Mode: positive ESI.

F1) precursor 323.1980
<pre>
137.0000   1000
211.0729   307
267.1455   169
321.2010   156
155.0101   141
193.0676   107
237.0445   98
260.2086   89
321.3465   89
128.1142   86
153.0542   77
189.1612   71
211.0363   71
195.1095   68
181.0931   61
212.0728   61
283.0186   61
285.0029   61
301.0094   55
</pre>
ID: Best ion formula, uncertain: C15H32O5P+. Estimated probability 0.70. Eluted at 5.7 min.
Chance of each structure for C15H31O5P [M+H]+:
- (1-dodecoxy-1-oxopropan-2-yl)phosphonic acid, CCCCCCCCCCCCOC(=O)C(C)P(=O)(O)O: 25%
- butyl 3-dibutoxyphosphorylpropanoate, CCCCOC(=O)CCP(=O)(OCCCC)OCCCC: 7%
- (3-dodecoxy-3-oxopropyl)phosphonic acid, CCCCCCCCCCCCOC(=O)CCP(=O)(O)O: 4%
- butyl 3-[bis[(2-methylpropan-2-yl)oxy]phosphoryl]propanoate, CCCCOC(=O)CCP(=O)(OC(C)(C)C)OC(C)(C)C: 4%
- 2-dihexoxyphosphorylpropanoic acid, CCCCCCOP(=O)(OCCCCCC)C(C)C(=O)O: 3%
- none of these: 57%

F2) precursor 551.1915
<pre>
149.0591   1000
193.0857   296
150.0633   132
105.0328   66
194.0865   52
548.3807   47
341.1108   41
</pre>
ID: Likely formula C30H30O10 ([M+H]+, ion C30H31O10+). A better scan would help confirm this. Estimated probability 0.78. Eluted at 5.9 min.
Chance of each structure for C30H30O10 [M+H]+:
- O=C(OCCOCCOC(=O)c1ccccc1C(=O)OCCOCCOC(=O)c1ccccc1)c1ccccc1 (in silico): 14%
- none of these: 86%

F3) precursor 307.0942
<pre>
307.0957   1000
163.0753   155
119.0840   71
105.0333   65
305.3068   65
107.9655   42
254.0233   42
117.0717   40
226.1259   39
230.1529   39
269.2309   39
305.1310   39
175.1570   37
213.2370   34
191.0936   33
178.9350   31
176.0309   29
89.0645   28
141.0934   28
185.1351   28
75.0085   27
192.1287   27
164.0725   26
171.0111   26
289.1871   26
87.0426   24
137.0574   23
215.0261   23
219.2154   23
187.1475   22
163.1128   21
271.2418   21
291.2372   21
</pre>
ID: Best ion formula, uncertain: C17H16NaO4+. Eluted at 5.7 min.

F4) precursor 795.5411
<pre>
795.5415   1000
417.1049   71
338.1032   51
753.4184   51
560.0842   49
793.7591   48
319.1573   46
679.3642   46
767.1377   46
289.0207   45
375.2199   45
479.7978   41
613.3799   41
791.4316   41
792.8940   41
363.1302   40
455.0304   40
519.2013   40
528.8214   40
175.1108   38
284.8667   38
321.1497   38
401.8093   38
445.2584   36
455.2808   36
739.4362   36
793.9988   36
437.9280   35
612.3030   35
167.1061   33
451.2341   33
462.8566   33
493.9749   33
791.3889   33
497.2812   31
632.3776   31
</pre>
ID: Best ion formula, uncertain: C39H80NaO14+. Another ion of the same compound would help confirm this. Eluted at 5.7 min.

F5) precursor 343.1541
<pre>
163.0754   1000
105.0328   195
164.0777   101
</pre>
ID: Likely Di(propylene glycol) dibenzoate, CC(COCC(C)OC(=O)c1ccccc1)OC(=O)c1ccccc1 or a close isomer (C20H22O5, [M+H]+). Estimated probability 0.84. Eluted at 5.8 min.
Chance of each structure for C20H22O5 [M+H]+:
- Di(propylene glycol) dibenzoate, CC(COCC(C)OC(=O)c1ccccc1)OC(=O)c1ccccc1: 34%
- 2-(2-benzoyloxypropoxy)propyl benzoate, CC(COC(=O)c1ccccc1)OCC(C)OC(=O)c1ccccc1: 11%
- 3-(3-benzoyloxypropoxy)propyl benzoate, O=C(OCCCOCCCOC(=O)c1ccccc1)c1ccccc1: 10%
- 2-(1-benzoyloxypropan-2-yloxy)propyl benzoate, CC(COC(=O)c1ccccc1)OC(C)COC(=O)c1ccccc1: 9%
- none of these: 36%

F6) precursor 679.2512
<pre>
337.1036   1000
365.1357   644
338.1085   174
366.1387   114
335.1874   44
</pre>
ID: Best ion formula, uncertain: C38H40NaO10+. Another ion of the same compound would help confirm this. Estimated probability 0.65. Eluted at 5.8 min.

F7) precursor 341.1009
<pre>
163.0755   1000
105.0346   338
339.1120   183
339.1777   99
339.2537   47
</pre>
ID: Best ion formula, uncertain: C19H17O6+. A better scan would help confirm this. Estimated probability 0.84. Eluted at 5.9 min.

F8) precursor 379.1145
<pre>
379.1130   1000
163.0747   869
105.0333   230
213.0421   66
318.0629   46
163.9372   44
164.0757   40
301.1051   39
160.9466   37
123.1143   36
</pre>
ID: Best ion formula, uncertain: C20H20NaO6+. A better scan would help confirm this. Estimated probability 0.81. Eluted at 5.9 min.

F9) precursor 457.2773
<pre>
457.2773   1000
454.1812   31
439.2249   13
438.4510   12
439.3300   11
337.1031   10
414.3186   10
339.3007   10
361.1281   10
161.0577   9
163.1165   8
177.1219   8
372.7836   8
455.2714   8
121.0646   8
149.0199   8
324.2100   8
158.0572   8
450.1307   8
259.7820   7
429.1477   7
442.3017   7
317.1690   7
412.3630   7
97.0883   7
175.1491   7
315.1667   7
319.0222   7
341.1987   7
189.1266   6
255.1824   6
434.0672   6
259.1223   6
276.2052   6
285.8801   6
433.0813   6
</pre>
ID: Best ion formula, uncertain: C22H42NaO8+. Another ion of the same compound would help confirm this. Eluted at 5.9 min.

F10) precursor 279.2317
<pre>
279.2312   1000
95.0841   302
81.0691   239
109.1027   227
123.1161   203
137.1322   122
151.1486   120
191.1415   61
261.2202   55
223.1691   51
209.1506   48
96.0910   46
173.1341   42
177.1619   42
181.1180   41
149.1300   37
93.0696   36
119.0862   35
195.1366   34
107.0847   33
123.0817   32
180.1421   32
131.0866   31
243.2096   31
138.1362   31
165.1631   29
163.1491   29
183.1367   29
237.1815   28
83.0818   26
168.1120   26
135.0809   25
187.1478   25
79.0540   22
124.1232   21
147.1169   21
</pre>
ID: Precursor loses H2O to 261.2202, 2 H2O to 243.2096, C4H8 to 223.1691. Composition C18H31O2+; not identified further. Eluted at 5.8 min.

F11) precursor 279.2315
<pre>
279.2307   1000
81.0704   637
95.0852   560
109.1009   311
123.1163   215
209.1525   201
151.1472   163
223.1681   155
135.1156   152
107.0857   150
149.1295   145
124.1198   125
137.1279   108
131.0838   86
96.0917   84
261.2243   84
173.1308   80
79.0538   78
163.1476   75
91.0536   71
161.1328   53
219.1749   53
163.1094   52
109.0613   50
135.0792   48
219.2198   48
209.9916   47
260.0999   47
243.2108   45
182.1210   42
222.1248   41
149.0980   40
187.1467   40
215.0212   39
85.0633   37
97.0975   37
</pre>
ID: Precursor loses C4H8 to 223.1681. Probably FA 18:3, C18H30O2, as [M+H]+. Estimated probability 0.79. Eluted at 5.8 min.

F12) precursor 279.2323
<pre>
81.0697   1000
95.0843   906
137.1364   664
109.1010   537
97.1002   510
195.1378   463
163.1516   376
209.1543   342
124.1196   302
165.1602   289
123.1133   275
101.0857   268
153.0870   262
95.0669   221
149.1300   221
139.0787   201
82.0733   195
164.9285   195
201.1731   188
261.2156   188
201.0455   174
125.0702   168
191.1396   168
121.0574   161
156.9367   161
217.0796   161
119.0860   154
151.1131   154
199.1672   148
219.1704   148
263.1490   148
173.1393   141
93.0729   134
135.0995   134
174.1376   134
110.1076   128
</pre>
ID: Small ions: 119.0860 C9H11+, 109.1010 C8H13+, 97.1002 C7H13+, 81.0697 C6H9+. Eluted at 5.8 min.

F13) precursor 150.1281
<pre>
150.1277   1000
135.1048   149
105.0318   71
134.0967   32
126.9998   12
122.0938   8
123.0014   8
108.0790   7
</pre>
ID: Best ion formula, uncertain: C10H16N+. A better scan would help confirm this. Estimated probability 0.84. Eluted at 5.7 min.

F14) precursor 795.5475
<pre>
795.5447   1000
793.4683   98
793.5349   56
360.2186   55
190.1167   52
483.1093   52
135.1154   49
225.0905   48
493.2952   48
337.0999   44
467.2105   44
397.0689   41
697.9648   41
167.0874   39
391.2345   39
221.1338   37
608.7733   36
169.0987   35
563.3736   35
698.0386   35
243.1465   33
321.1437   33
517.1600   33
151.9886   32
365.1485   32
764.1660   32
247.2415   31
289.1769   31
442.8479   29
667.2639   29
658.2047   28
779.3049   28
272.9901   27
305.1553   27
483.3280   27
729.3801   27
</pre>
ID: Best ion formula, uncertain: C39H80NaO14+. Another ion of the same compound would help confirm this. Eluted at 5.7 min.

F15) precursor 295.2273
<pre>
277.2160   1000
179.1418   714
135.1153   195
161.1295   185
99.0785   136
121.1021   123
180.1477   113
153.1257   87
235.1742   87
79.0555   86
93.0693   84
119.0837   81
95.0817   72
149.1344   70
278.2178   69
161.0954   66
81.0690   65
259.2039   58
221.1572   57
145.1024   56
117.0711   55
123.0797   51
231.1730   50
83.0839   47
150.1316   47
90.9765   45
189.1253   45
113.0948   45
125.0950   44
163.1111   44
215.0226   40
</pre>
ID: Precursor loses H2O to 277.2160. Composition C18H31O3+; not identified further. A better scan would help confirm this. Estimated probability 0.98. Eluted at 5.9 min.

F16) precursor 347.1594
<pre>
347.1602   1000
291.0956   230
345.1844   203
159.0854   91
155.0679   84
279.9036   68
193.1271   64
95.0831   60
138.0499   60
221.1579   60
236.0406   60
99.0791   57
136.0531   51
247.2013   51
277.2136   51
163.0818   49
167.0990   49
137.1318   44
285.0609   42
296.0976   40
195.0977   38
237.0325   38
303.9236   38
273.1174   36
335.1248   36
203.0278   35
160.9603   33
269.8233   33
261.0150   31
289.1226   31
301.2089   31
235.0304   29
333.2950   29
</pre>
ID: Precursor loses C4H8 to 291.0956. Best ion formula, uncertain: C14H29NaO6P+. A better scan would help confirm this. Eluted at 5.8 min.

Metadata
Species: Homo sapiens
Instrument: maXis
Sample: material: feces
Data set: Danone fermentation study
MassIVE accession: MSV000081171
